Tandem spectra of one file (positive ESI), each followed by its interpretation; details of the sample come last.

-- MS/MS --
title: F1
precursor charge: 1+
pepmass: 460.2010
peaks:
	70.0660|519
	73.0292|237 C3H5O2+
	85.0293|210 C4H5O2+
	97.0292|999 C5H5O2+
	106.0505|263
	110.0720|327
	115.0397|466 C5H7O3+
	211.0608|341 C10H11O5+
	328.1315|240
	442.1744|340
Result: Tentative composition C17H34NO13+. Estimated probability 0.87. Retention time: 5.3 min.

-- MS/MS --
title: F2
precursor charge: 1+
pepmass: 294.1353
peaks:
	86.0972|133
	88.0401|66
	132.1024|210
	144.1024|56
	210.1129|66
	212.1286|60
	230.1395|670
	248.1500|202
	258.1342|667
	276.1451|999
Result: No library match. No formula scored well. By mass alone: 144.1024 C7H14NO2+, 132.1024 C6H14NO2+, 88.0401 C3H6NO2+, 86.0972 C5H12N+. Retention time: 5.3 min.

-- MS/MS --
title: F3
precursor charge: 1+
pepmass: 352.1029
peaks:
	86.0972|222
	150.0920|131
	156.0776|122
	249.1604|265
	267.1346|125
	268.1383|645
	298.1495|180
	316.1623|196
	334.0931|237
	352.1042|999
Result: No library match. No formula scored well. Losses from the precursor: H2O to 334.0931. By mass alone: 156.0776 C6H10N3O2+, 150.0920 C9H12NO+, 86.0972 C5H12N+. Commonly read as 86.0972 (leucine or isoleucine immonium), though other structures fit. Retention time: 5.3 min.

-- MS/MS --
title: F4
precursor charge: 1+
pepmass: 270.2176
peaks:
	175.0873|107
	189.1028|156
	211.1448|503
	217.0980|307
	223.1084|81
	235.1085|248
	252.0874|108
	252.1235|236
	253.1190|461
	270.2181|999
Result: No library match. No formula scored well. Losses from the precursor: C3H9N to 211.1448. Retention time: 5.3 min.

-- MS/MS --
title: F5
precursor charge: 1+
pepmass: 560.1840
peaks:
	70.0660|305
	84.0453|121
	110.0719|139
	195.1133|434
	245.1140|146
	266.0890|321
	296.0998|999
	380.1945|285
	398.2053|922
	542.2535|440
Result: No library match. No formula scored well. By mass alone: 110.0719 C5H8N3+, 84.0453 C4H6NO+, 70.0660 C4H8N+. Commonly read as 70.0660 (proline immonium), though other structures fit. Retention time: 5.3 min.

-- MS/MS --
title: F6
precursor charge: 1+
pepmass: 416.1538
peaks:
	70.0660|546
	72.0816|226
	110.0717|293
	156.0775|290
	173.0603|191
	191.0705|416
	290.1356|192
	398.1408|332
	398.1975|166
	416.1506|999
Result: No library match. No formula scored well. By mass alone: 156.0775 C6H10N3O2+, 110.0717 C5H8N3+, 72.0816 C4H10N+, 70.0660 C4H8N+. Commonly read as 110.0717 (histidine immonium), 70.0660 (proline immonium), though other structures fit. Retention time: 5.3 min.

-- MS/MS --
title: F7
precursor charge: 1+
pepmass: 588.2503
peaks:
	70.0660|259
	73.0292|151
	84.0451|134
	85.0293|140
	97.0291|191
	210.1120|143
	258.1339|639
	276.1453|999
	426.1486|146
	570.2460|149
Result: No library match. No formula scored well. By mass alone: 97.0291 C5H5O2+, 85.0293 C4H5O2+, 84.0451 C4H6NO+, 73.0292 C3H5O2+, 70.0660 C4H8N+. Commonly read as 70.0660 (proline immonium), though other structures fit. Retention time: 5.3 min.

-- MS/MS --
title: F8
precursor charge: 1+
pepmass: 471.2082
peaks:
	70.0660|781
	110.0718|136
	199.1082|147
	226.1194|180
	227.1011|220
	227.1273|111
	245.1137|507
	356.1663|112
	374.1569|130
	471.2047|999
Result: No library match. Candidate ion formulas, none certain: C20H31N4O9+, score 0.10. By mass alone: 110.0718 C5H8N3+, 70.0660 C4H8N+. Commonly read as 110.0718 (histidine immonium), 70.0660 (proline immonium), though other structures fit. Retention time: 5.3 min.

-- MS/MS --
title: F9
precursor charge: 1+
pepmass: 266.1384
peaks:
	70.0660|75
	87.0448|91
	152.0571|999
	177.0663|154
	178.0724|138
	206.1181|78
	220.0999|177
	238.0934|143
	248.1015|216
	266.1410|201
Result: Tentative composition C14H20NO4+. This ion alone may not settle the call. Much of the strong signal is not assigned to this ion. Retention time: 5.3 min.

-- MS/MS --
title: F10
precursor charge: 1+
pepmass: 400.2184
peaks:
	70.0659|334 C4H8N+
	116.0712|161 C5H10NO2+
	171.1133|87 C8H15N2O2+
	181.0977|108 C9H13N2O2+
	197.1291|142 C10H17N2O2+
	198.1324|119
	203.1031|191 C8H15N2O4+
	268.1300|123 C12H18N3O4+
	269.1140|999 C12H17N2O5+
	383.1469|90
Result: The ion is C17H30N5O6+. This scan alone may not settle the call. Estimated probability 0.92. Retention time: 5.3 min.

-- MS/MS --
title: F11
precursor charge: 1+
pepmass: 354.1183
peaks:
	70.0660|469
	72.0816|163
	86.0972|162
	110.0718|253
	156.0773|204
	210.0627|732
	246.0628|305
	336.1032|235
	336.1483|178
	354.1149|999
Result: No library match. No formula scored well. By mass alone: 156.0773 C6H10N3O2+, 110.0718 C5H8N3+, 86.0972 C5H12N+, 72.0816 C4H10N+, 70.0660 C4H8N+. Commonly read as 110.0718 (histidine immonium), 86.0972 (leucine or isoleucine immonium), 70.0660 (proline immonium), though other structures fit. Retention time: 5.3 min.

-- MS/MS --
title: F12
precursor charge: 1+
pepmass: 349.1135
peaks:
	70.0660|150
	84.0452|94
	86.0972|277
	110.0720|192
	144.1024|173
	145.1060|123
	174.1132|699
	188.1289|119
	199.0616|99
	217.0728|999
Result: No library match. No formula scored well. Losses from the precursor: C5H8O4 to 217.0728. By mass alone: 174.1132 C8H16NO3+, 144.1024 C7H14NO2+, 110.0720 C5H8N3+, 86.0972 C5H12N+, 84.0452 C4H6NO+, 70.0660 C4H8N+. Commonly read as 110.0720 (histidine immonium), 86.0972 (leucine or isoleucine immonium), 70.0660 (proline immonium), though other structures fit. Retention time: 5.3 min.

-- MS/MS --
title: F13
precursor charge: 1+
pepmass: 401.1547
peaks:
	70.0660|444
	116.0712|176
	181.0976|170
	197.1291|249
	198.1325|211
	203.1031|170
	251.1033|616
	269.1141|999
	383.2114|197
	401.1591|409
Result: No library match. Candidate ion formulas, none certain: C17H25N2O9+, score 0.51. Top candidate: [M+H]+ of C17H24N2O9. If C17H25N2O9+: fragments: 269.1141 C12H17N2O5+, 251.1033 C12H15N2O4+, 203.1031 C8H15N2O4+, 197.1291 C10H17N2O2+, 181.0976 C9H13N2O2+, 116.0712 C5H10NO2+, 70.0660 C4H8N+. Losses from the precursor: C5H8O4 to 269.1141. Retention time: 5.3 min.

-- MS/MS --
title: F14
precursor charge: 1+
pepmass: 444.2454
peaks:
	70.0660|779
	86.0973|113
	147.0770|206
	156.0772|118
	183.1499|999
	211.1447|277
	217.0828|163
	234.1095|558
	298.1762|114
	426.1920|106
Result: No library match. Candidate ion formulas, none certain: C19H34N5O7+, score 0.14. By mass alone: 156.0772 C6H10N3O2+, 147.0770 C5H11N2O3+, 86.0973 C5H12N+, 70.0660 C4H8N+. Commonly read as 70.0660 (proline immonium), though other structures fit. Retention time: 5.3 min.

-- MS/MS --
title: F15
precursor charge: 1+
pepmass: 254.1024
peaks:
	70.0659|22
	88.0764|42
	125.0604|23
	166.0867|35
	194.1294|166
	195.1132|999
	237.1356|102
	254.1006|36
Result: The ion is C12H16NO5+. This scan alone may not settle the call. Retention time: 5.3 min.

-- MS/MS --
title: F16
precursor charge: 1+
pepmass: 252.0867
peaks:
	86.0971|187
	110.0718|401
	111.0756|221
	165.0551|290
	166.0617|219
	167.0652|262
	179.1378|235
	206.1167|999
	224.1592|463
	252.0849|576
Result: Tentative composition C12H14NO5+. This ion alone may not settle the call. Retention time: 5.3 min.

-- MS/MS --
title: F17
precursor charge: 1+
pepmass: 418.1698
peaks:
	70.0659|504
	72.0816|290
	85.0292|244 C4H5O2+
	110.0717|293
	216.1234|253 C10H18NO4+
	249.1607|315
	256.1187|674 C12H18NO5+
	286.1295|240 C13H20NO6+
	400.1631|722 C18H26NO9+
	418.1733|999 C18H28NO10+ precursor
Result: Tentative composition C18H28NO10+. The call may need more than this one scan. Estimated probability 0.69. Retention time: 5.3 min.

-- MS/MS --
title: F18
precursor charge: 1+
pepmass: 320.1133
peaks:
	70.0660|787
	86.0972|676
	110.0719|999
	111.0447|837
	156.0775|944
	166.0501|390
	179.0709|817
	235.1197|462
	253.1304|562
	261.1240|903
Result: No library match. No formula scored well. By mass alone: 156.0775 C6H10N3O2+, 111.0447 C6H7O2+, 110.0719 C5H8N3+, 86.0972 C5H12N+, 70.0660 C4H8N+. Commonly read as 110.0719 (histidine immonium), 86.0972 (leucine or isoleucine immonium), 70.0660 (proline immonium), though other structures fit. Retention time: 5.3 min.

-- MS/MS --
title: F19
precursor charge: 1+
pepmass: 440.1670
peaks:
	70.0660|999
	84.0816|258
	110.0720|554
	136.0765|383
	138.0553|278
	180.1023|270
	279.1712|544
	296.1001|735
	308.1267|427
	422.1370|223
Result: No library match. Candidate ion formulas, none certain: C19H26N3O9+, score 0.25; C20H30N3O4S2+, score 0.19. Losses from the precursor: C5H8O4 to 308.1267. By mass alone: 138.0553 C7H8NO2+, 136.0765 C8H10NO+, 110.0720 C5H8N3+, 84.0816 C5H10N+, 70.0660 C4H8N+. Commonly read as 136.0765 (tyrosine immonium), 110.0720 (histidine immonium), 84.0816 (lysine or pipecolate immonium), though other structures fit. Retention time: 5.3 min.

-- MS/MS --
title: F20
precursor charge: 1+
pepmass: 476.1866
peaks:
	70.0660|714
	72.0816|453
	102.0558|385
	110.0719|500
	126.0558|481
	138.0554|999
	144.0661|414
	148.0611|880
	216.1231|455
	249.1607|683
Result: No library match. No formula scored well. By mass alone: 148.0611 C5H10NO4+, 144.0661 C6H10NO3+, 138.0554 C7H8NO2+, 126.0558 C6H8NO2+, 110.0719 C5H8N3+, 102.0558 C4H8NO2+, 72.0816 C4H10N+, 70.0660 C4H8N+. Commonly read as 110.0719 (histidine immonium), 70.0660 (proline immonium), though other structures fit. Retention time: 5.3 min.

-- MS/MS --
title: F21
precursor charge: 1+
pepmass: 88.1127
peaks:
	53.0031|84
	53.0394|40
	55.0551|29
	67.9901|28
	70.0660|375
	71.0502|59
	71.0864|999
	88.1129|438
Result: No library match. No formula scored well. Losses from the precursor: NH3 to 71.0864. By mass alone: 71.0864 C5H11+. Retention time: 5.3 min.

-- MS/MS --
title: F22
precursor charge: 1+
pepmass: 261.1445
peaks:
	70.0660|293 C4H8N+
	72.0816|424 C4H10N+
	81.0343|204 C5H5O+
	86.0972|999 C5H12N+
	96.0451|402 C5H6NO+
	138.0554|232 C7H8NO2+
	158.1181|245 C8H16NO2+
	162.0768|310 C6H12NO4+
	166.0504|415 C8H8NO3+
	215.1393|274 C10H19N2O3+
Result: Tentatively Leu-Glu, CC(C)CC(N)C(=O)NC(CCC(=O)O)C(=O)O or a related isomer (C11H20N2O5, [M+H]+). Class: Carboxylic acids and derivatives. Estimated probability 0.54. Retention time: 5.3 min.

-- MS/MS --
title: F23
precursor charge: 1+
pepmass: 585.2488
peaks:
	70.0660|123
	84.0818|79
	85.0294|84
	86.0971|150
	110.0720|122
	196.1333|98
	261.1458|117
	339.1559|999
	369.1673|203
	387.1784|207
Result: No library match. No formula scored well. Losses from the precursor: C12H20O10 to 261.1458. By mass alone: 110.0720 C5H8N3+, 86.0971 C5H12N+, 85.0294 C4H5O2+, 70.0660 C4H8N+. Retention time: 5.3 min.

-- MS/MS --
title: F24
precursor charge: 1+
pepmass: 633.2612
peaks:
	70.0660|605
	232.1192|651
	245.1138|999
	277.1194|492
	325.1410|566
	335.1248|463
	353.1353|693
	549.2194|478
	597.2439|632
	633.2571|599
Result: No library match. No formula scored well. Losses from the precursor: 2 H2O to 597.2439. By mass alone: 70.0660 C4H8N+. Commonly read as 70.0660 (proline immonium), though other structures fit. Retention time: 5.3 min.

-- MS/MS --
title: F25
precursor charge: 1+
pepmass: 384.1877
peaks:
	70.0660|160 C4H8N+
	72.0816|78 C4H10N+
	110.0719|257 C5H8N3+
	152.0824|525 C7H10N3O+
	156.0775|71 C6H10N3O2+
	180.0775|999 C8H10N3O2+
	216.0666|152
	222.0764|122 C11H12NO4+
	366.1145|78
	366.1709|66
Result: Tentative composition C16H26N5O6+. Estimated probability 0.56. Retention time: 5.3 min.

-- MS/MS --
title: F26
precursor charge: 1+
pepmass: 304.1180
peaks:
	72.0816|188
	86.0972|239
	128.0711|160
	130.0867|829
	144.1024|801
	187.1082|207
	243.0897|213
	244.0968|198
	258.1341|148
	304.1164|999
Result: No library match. No formula scored well. Losses from the precursor: C2H4O2 to 244.0968. By mass alone: 144.1024 C7H14NO2+, 130.0867 C6H12NO2+, 128.0711 C6H10NO2+, 86.0972 C5H12N+, 72.0816 C4H10N+. Commonly read as 86.0972 (leucine or isoleucine immonium), though other structures fit. Retention time: 5.3 min.

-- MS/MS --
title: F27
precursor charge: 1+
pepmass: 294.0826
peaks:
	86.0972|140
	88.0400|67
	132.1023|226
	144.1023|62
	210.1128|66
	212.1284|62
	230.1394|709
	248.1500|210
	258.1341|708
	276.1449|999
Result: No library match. No formula scored well. By mass alone: 132.1023 C6H14NO2+, 88.0400 C3H6NO2+, 86.0972 C5H12N+. Retention time: 5.3 min.

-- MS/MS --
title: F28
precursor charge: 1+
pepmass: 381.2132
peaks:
	70.0660|810 C4H8N+
	86.0972|427 C5H12N+
	110.0719|325 C5H8N3+
	141.1027|555 C7H13N2O+
	169.0976|432 C8H13N2O2+
	207.1132|359 C11H15N2O2+
	213.1239|512 C10H17N2O3+
	297.1459|999 C14H21N2O5+
	345.1655|375
	363.1214|292
Result: Tentative composition C18H29N4O5+. Estimated probability 0.56. Retention time: 5.3 min.

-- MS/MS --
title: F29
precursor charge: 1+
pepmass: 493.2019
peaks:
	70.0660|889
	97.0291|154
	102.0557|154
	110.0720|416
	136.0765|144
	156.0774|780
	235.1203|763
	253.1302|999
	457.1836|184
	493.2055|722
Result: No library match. Candidate ion formulas, none certain: C19H30N6NaO8+, score 0.12; C25H29N6O3S+, score 0.09. Losses from the precursor: 2 H2O to 457.1836. By mass alone: 156.0774 C6H10N3O2+, 136.0765 C8H10NO+, 110.0720 C5H8N3+, 102.0557 C4H8NO2+, 97.0291 C5H5O2+, 70.0660 C4H8N+. Commonly read as 110.0720 (histidine immonium), 70.0660 (proline immonium), though other structures fit. Retention time: 5.3 min.

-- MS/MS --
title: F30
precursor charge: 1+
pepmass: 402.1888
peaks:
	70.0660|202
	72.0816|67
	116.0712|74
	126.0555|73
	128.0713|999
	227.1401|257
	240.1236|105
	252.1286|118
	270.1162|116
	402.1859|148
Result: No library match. No formula scored well. By mass alone: 128.0713 C6H10NO2+, 126.0555 C6H8NO2+, 116.0712 C5H10NO2+, 72.0816 C4H10N+, 70.0660 C4H8N+. Commonly read as 70.0660 (proline immonium), though other structures fit. Retention time: 5.3 min.

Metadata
Source given for the study: cereal vinegar sediment (food)
Mass spectrometer: Q Exactive HF-X
Preparation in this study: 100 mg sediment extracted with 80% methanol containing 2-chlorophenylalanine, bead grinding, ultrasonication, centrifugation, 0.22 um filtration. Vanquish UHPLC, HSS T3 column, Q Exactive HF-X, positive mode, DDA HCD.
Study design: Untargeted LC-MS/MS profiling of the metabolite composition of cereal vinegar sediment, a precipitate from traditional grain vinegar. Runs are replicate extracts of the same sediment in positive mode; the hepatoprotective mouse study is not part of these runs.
Run details: extract: 80% methanol; material: cereal vinegar sediment; method: positive mode, HSS T3, Q Exactive HF-X
Dataset: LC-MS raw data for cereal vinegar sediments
Keywords: cereal vinegar sediment, LC-MS
